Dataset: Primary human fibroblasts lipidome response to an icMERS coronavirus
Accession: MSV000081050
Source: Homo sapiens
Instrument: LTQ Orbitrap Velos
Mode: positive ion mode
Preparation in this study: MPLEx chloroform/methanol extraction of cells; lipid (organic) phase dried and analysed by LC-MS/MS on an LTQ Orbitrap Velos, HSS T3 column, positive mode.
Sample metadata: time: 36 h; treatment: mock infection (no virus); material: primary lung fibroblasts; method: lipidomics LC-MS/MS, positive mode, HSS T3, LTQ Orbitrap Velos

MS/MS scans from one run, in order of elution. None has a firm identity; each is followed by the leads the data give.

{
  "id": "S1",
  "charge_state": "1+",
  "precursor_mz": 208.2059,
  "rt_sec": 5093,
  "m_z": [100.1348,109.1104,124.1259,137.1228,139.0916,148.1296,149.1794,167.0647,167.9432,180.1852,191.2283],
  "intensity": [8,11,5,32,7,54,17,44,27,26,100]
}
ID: Best ion formula, uncertain: C14H26N+. Some main peaks are unassigned, so the spectrum may be mixed.

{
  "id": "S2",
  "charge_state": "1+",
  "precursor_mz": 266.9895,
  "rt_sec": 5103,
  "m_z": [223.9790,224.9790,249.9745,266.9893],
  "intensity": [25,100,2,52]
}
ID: Reads as inorganic or metal-containing ion. Confidence 0.80.

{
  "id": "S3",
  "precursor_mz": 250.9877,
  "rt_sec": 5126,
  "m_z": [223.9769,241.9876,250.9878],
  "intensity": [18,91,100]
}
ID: Reads as inorganic or metal-containing ion. This scan alone may not settle the call. Confidence 0.78.
